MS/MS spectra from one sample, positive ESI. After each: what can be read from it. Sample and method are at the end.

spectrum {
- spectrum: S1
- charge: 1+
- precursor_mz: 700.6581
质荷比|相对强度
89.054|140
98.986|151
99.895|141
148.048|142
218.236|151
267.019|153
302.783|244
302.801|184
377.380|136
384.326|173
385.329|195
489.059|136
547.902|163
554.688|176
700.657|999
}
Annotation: Ion formula probably C44H87NNaO3+. Another ion of the same compound would help confirm this. It comes off at 18.7 min. Energy setting: 30.

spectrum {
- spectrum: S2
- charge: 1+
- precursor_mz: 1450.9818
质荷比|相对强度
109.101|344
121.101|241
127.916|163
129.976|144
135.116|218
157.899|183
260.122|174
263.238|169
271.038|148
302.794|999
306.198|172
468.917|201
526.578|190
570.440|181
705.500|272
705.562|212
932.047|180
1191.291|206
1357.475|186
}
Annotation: No confident match or formula. It comes off at 18.7 min. Energy setting: 30.

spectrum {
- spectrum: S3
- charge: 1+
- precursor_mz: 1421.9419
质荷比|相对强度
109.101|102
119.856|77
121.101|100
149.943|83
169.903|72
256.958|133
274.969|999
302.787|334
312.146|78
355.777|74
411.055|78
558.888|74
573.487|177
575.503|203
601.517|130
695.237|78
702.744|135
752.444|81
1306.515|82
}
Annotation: Ion formula probably C77H140NaO17P2+. Another ion of the same compound would help confirm this. It comes off at 18.7 min. Energy setting: 30.

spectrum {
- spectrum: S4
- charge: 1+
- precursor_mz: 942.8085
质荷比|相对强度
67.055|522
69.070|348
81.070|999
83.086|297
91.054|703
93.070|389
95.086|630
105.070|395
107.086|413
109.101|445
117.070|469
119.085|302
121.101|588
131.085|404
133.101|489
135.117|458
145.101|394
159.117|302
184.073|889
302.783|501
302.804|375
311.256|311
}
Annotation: No annotation. The spectrum may be mixed. It comes off at 18.7 min. Energy setting: 30.

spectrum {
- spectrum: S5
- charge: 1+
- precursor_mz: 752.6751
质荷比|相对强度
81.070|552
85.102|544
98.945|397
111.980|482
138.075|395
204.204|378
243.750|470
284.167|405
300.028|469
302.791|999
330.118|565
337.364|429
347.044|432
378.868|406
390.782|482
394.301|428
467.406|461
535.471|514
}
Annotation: Ion formula probably C46H90NO6+. Some main peaks are unassigned, so the spectrum may be mixed. It comes off at 18.7 min. Energy setting: 30.

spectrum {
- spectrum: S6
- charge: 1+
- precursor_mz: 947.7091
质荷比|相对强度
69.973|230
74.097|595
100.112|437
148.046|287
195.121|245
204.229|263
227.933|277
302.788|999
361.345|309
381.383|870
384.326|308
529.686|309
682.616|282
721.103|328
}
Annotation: No annotation. The spectrum may be mixed. It comes off at 18.7 min. Energy setting: 30.

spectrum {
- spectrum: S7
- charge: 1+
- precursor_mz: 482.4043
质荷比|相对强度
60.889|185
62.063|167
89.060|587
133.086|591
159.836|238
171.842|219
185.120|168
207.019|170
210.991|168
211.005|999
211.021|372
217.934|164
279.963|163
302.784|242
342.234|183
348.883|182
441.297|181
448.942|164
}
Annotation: No annotation. It comes off at 18.7 min. Energy setting: 30.

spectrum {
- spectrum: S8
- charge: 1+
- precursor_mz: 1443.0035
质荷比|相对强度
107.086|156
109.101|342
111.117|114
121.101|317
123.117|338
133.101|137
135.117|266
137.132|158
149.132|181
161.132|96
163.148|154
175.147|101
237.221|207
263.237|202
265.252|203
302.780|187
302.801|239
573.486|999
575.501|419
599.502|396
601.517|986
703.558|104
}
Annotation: Ion formula C79H146NO17P2+; adduct and structure open. Some main peaks are unassigned, so the spectrum may be mixed. It comes off at 18.8 min. Energy setting: 30.

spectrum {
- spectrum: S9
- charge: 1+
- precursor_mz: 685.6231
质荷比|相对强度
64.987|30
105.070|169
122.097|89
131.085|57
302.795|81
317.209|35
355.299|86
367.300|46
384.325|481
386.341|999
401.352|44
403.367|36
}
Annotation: Ion formula probably C44H81N2O3+. It comes off at 18.8 min. Energy setting: 30.

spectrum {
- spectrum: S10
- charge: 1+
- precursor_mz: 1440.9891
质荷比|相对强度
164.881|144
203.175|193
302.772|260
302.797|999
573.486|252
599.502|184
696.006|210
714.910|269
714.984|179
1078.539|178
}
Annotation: Ion formula probably C79H144NO17P2+. Another ion of the same compound would help confirm this. Some main peaks are unassigned, so the spectrum may be mixed. It comes off at 18.8 min. Energy setting: 30.

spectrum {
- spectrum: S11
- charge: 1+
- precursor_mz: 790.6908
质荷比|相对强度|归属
57.071|482|C4H9+
69.070|363|C5H9+
71.086|480|C5H11+
81.070|771|C6H9+
83.086|503|C6H11+
85.102|315|C6H13+
89.060|293|
95.086|999|C7H11+
97.102|321|C7H13+
109.101|692|C8H13+
121.101|501|C9H13+
123.117|343|C9H15+
135.116|393|C10H15+
184.073|245|C9H12O4+•
302.792|647|
311.257|262|
313.273|249|
339.289|290|
495.439|255|
517.422|277|
519.438|322|
549.486|686|
}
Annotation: Likely formula C49H88O6 ([M+NH4]+, ion C49H92NO6+). Likely class: Glycerolipids. Estimated probability 0.93. It comes off at 18.8 min. Energy setting: 30.

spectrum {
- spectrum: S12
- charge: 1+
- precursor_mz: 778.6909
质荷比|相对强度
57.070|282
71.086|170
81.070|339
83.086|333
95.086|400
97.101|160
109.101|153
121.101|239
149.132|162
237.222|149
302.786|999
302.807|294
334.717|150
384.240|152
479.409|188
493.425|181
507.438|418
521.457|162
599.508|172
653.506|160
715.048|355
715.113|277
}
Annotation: Ion formula C48H92NO6+; adduct and structure open. It comes off at 18.8 min. Energy setting: 30.

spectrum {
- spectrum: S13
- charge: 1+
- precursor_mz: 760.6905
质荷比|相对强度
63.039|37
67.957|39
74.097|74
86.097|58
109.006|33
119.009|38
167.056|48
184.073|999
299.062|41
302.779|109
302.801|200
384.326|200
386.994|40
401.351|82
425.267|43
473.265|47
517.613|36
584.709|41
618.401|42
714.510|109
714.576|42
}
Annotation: No annotation. The spectrum may be mixed. It comes off at 18.8 min. Energy setting: 30.

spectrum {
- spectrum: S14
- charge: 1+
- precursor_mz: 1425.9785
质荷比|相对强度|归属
107.086|430|C8H11+
109.101|999|C8H13+
111.117|261|C8H15+
121.101|860|C9H13+
123.117|676|C9H15+
133.101|330|C10H13+
135.117|735|C10H15+
137.132|372|C10H17+
149.132|405|C11H17+
163.148|430|C12H19+
175.148|211|C13H19+
237.221|255|
263.237|385|C18H31O+
302.797|224|
573.487|859|
574.490|773|
575.502|344|
576.505|304|
599.500|235|
600.504|228|
601.517|968|
602.521|770|
}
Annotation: A weak lead: CL 70:6, C79H142O17P2, [M+H]+. Estimated probability 0.57. It comes off at 18.8 min. Energy setting: 30.

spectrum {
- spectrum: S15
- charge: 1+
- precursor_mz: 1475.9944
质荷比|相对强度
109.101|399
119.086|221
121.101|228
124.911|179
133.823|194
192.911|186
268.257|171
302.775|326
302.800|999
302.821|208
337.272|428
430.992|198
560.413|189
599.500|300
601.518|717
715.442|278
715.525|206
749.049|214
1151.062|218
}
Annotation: No confident match or formula. It comes off at 18.8 min. Energy setting: 30.

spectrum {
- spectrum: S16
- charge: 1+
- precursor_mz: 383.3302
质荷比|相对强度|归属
81.070|86|C6H9+
95.086|11|C7H11+
107.049|10|C7H7O+
107.086|9|C8H11+
109.101|6|C8H13+
111.117|5|C8H15+
135.116|8|C10H15+
145.101|5|C11H13+
147.116|5|C11H15+
149.132|7|C11H17+
157.101|23|C12H13+
159.117|10|C12H15+
163.148|7|C12H19+
191.179|6|
247.241|15|
253.194|6|
302.787|15|
365.320|20|
381.146|11|
383.330|999|C27H43O+ (precursor)
}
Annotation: Likely formula C27H42O ([M+H]+, ion C27H43O+). Likely class: Steroids and steroid derivatives. Estimated probability 0.79. It comes off at 18.8 min. Energy setting: 30.
Ranked candidates: 3,5-cholestadien-7-one, CC(C)CCCC(C)C1CCC2C3C(=O)C=C4C=CCCC4(C)C3CCC12C as [M+H]+ (51%) | CC(C)CCCC(C)C1CCC2C3=CC=C4CC(=O)CCC4(C)C3CCC21C as [M+H]+ (13%) | 7-Oxocholesterol, CC(C)CCCC(C)C1CCC2C3C(=O)C=C4CC(O)CCC4(C)C3CCC12C as [M+H-H2O]+ (4%) | CC(C)CCCC(C)C1CCC2C3C(C=O)=C4C=CCCC4(C)C3CCC12C as [M+H]+ (4%) | other (28%)

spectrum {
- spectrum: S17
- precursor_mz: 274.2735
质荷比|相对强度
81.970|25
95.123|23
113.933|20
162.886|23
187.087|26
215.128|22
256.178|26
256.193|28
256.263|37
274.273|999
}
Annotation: Ion formula probably C16H36NO2+. It comes off at 18.8 min. Energy setting: 30.

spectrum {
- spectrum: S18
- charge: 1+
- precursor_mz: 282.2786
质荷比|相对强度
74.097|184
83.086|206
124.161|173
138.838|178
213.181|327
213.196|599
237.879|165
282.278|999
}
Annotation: Ion formula probably C18H36NO+. Possibly formed in the source. It comes off at 18.8 min. Energy setting: 30.

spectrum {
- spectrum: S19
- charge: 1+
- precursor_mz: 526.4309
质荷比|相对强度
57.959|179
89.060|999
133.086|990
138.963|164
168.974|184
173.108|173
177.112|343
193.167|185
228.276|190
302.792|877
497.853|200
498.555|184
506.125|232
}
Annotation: Ion formula probably C27H60NO8+. The call may need more than this one scan. Some main peaks are unassigned, so the spectrum may be mixed. It comes off at 18.8 min. Energy setting: 30.

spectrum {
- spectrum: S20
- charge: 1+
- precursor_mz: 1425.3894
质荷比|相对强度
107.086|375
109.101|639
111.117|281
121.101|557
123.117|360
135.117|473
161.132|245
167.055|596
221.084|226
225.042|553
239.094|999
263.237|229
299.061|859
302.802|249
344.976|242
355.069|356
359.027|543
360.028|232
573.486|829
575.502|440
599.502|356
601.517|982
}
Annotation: Unknown. It comes off at 18.8 min. Energy setting: 30.

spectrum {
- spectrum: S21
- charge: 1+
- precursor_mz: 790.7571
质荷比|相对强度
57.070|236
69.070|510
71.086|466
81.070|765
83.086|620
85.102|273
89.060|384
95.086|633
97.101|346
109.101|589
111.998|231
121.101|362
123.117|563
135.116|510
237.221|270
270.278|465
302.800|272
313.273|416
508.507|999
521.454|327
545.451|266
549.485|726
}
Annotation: Unassigned. The spectrum may be mixed. It comes off at 18.8 min. Energy setting: 30.

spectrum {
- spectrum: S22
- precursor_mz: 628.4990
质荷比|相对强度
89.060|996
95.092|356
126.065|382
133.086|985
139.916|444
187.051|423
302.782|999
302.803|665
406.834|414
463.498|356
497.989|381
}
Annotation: Ion formula probably C32H70NO10+. Some main peaks are unassigned, so the spectrum may be mixed. It comes off at 18.8 min. Energy setting: 30.

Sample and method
Mass spectrometer: Thermo Q Exactive HF-X Orbitrap
Preparation in this study: Cells treated 24 h, MTBE/methanol lipid extraction with SPLASH LIPIDOMIX internal standard; reversed phase C30 LC, Q Exactive HF-X, polarity switching, MS 200-1400 m/z.
Study design: Hep3B liver cells expressing wild type or I148M mutant PNPLA3 were grown with or without oleic acid to study effects on the cellular lipidome. The design crosses genotype with oleic acid supplementation, with three biological replicates and technical injections each.
Run type: pooled QC
Method: data-dependent MS2, positive mode
Run details: material: Hep3B Cells; chromatography: Reversed phase; Thermo Accucore C30 (150 x 2.1mm,2.6um)
Dataset: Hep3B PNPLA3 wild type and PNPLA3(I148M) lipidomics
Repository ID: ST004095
